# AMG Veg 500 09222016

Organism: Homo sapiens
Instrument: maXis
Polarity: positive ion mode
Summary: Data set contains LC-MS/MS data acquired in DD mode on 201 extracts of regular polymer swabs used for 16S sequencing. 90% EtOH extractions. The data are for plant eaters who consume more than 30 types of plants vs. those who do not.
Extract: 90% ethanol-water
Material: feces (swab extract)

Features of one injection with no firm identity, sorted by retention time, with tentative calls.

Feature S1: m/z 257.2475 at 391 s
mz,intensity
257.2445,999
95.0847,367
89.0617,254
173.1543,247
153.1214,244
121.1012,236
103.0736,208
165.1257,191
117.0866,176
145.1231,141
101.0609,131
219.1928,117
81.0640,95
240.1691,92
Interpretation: Unassigned.

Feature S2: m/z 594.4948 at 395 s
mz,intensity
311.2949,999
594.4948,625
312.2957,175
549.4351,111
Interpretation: Mass differences fit C2H7N to 549.4351. Tentative formulas, best first: C32H68NO8+, score 0.48.

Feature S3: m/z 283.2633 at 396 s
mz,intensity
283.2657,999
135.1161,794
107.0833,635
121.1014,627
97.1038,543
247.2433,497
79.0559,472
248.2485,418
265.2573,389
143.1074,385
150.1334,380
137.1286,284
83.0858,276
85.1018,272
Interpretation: Low-mass fragments fit 83.0858 C6H11+.

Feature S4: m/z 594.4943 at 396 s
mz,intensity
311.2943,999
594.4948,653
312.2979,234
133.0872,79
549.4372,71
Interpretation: Tentative formulas, best first: C32H68NO8+, score 0.21.

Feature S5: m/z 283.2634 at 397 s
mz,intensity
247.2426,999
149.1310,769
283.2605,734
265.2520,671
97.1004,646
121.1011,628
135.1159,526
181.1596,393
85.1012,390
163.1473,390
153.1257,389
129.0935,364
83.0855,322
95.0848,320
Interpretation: Mass differences fit H2O to 265.2520, 2 H2O to 247.2426. Low-mass fragments fit 97.1004 C7H13+, 95.0848 C7H11+, 85.1012 C6H13+, 83.0855 C6H11+.

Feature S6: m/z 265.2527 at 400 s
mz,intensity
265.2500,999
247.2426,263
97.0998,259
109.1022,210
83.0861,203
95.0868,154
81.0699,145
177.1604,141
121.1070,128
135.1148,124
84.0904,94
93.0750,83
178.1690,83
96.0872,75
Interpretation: Mass differences fit H2O to 247.2426. Low-mass fragments fit 83.0861 C6H11+, 81.0699 C6H9+.

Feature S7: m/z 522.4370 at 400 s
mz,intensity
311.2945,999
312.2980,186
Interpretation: The ion is C28H60NO7+. Some main peaks are unassigned, so the spectrum may be mixed.

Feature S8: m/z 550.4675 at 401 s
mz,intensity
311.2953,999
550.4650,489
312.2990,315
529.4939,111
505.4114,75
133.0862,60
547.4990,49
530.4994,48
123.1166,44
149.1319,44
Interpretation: The ion is C30H64NO7+. Some main peaks are unassigned, so the spectrum may be mixed.

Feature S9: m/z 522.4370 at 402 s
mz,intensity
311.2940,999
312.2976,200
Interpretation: The ion is C28H60NO7+. Some main peaks are unassigned, so the spectrum may be mixed.

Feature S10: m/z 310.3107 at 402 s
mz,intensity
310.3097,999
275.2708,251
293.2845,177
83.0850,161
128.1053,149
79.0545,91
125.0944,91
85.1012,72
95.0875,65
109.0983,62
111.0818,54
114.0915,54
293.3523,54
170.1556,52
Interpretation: The ion is C20H40NO+.

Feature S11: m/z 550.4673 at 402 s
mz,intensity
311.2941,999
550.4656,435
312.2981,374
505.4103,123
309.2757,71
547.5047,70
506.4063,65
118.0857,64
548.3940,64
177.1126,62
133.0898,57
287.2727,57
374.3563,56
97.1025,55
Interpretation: The ion is C30H64NO7+. A better scan would help confirm this.

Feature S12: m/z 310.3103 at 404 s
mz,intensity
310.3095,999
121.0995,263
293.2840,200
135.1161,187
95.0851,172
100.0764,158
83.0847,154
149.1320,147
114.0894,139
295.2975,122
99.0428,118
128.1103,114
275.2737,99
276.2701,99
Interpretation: The ion is C20H40NO+.

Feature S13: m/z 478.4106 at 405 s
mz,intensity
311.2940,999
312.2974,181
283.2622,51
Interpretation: The ion is C26H56NO6+. Some main peaks are unassigned, so the spectrum may be mixed.

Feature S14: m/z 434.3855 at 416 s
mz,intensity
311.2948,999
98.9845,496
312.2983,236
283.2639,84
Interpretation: The ion is C24H52NO5+. Some main peaks are unassigned, so the spectrum may be mixed.

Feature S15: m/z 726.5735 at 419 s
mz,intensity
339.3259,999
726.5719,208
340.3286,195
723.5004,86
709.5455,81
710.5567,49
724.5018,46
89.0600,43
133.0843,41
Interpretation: C38H80NO11+; most likely C38H76O11 as [M+NH4]+. No structure assigned.
Possible structures for C38H76O11 [M+NH4]+ (probability): CCCCCCCCC=CCCCCCCCCOCCOCCOCCOCCOCCOCCOCCOCCOCCOCCO, p=0.23 | CCCCCCCCCCCCCCCCCCCC(=O)OCCOCCOCCOCCOCCOCCOCCOCCOCCO (in silico), p=0.11 | something else, p=0.66
Fragment ions: 726.5719: precursor | 709.5455: C38H77O11+ (NH3 lost) | 339.3259: C22H43O2+

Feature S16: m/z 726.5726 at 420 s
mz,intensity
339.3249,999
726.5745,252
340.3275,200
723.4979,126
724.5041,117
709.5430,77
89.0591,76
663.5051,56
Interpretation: C38H80NO11+; most likely C38H76O11 as [M+NH4]+. No structure assigned.
Possible structures for C38H76O11 [M+NH4]+ (probability): CCCCCCCCC=CCCCCCCCCOCCOCCOCCOCCOCCOCCOCCOCCOCCOCCO, p=0.23 | CCCCCCCCCCCCCCCCCCCC(=O)OCCOCCOCCOCCOCCOCCOCCOCCOCCO (in silico), p=0.11 | something else, p=0.66
Fragment ions: 726.5745: precursor | 709.5430: C38H77O11+ (NH3 lost) | 663.5051: C36H71O10+ (C2H9NO lost) | 339.3249: C22H43O2+

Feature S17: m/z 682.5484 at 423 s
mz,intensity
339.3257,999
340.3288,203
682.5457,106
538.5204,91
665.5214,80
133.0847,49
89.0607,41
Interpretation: C36H76NO10+; most likely C36H72O10 as [M+NH4]+. No structure assigned.
Possible structures for C36H72O10 [M+NH4]+ (probability): CCCCCCCCCCCCCCCCCCCC(=O)OCCOCCOCCOCCOCCOCCOCCOCCO (in silico), p=0.18 | CCCCCCCCC=CCCCCCCCCOCCOCCOCCOCCOCCOCCOCCOCCOCCO, p=0.05 | something else, p=0.77
Fragment ions: 682.5457: precursor | 665.5214: C36H73O10+ (NH3 lost) | 538.5204: C34H68NO3+ | 339.3257: C22H43O2+

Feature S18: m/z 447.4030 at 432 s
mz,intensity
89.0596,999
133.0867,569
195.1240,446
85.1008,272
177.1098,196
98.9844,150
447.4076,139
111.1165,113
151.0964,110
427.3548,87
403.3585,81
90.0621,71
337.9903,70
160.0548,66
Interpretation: C26H55O5+; most likely C26H54O5 as [M+H]+. No structure assigned. A better scan would help confirm this.
Possible structures for C26H54O5 [M+H]+ (probability): 2-[2-[2-(2-octadecoxyethoxy)ethoxy]ethoxy]ethanol, CCCCCCCCCCCCCCCCCCOCCOCCOCCOCCO, p=0.40 | something else, p=0.60
Fragment ions: 447.4076: precursor | 151.0964: C6H15O4+ | 111.1165: C8H15+ | 85.1008: C6H13+

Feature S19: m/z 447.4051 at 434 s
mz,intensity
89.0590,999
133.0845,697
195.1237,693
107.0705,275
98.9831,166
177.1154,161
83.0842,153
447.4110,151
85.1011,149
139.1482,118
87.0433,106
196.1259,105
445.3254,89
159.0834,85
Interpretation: C26H55O5+; most likely C26H54O5 as [M+H]+. No structure assigned.

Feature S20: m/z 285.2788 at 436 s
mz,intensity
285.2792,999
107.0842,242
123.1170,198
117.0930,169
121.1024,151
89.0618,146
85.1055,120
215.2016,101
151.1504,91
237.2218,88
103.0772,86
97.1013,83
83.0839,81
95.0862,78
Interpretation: C18H37O2+; most likely C18H36O2 as [M+H]+. No structure assigned.

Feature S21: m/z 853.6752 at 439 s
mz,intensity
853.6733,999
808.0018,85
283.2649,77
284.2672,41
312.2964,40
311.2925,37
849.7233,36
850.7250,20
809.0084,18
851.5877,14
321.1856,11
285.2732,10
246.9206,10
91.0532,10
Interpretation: Unknown.

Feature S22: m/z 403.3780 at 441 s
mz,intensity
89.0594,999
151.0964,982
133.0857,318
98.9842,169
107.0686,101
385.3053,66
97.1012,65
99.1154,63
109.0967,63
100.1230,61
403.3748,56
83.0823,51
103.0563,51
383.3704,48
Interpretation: C24H51O4+; most likely C24H50O4 as [M+H]+. No structure assigned. A better scan would help confirm this.
Possible structures for C24H50O4 [M+H]+ (probability): 2-[2-(2-octadecoxyethoxy)ethoxy]ethanol, CCCCCCCCCCCCCCCCCCOCCOCCOCCO, p=0.32 | something else, p=0.68
Fragment ions: 403.3748: precursor | 151.0964: C6H15O4+ | 97.1012: C7H13+

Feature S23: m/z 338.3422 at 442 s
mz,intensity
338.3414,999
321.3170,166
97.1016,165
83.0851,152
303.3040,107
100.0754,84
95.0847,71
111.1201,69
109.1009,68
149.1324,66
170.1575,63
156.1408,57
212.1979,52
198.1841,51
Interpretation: The ion is C22H44NO+. A better scan would help confirm this.

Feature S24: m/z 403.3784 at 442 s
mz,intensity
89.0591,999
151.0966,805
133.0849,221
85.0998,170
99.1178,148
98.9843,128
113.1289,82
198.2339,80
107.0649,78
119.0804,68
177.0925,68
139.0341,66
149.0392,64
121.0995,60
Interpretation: C24H51O4+; most likely C24H50O4 as [M+H]+. No structure assigned. A better scan would help confirm this.
Possible structures for C24H50O4 [M+H]+ (probability): 2-[2-(2-octadecoxyethoxy)ethoxy]ethanol, CCCCCCCCCCCCCCCCCCOCCOCCOCCO, p=0.32 | something else, p=0.68
Fragment ions: 151.0966: C6H15O4+

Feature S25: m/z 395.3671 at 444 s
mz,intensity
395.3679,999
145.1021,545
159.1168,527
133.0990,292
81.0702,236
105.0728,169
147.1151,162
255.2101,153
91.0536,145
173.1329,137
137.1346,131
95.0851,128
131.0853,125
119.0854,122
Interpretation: Tentative composition C29H47+. A better scan would help confirm this.

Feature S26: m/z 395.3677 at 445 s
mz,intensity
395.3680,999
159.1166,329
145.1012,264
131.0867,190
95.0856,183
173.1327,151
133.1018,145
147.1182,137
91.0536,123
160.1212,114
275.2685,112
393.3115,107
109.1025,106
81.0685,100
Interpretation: Tentative composition C29H47+.

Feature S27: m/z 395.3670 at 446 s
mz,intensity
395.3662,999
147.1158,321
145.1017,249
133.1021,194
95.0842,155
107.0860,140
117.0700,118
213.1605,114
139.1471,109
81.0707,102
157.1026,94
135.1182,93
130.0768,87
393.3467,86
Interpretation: The ion is C29H47+.

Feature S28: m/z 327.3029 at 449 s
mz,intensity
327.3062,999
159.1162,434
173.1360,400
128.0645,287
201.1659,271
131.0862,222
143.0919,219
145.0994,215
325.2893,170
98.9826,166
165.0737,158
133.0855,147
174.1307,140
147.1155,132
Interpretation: Low-mass fragments fit 159.1162 C12H15+.

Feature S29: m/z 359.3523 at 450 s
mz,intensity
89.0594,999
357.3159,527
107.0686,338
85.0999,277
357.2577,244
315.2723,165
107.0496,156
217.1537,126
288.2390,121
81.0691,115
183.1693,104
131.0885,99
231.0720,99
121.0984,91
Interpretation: Tentative composition C22H47O3+.
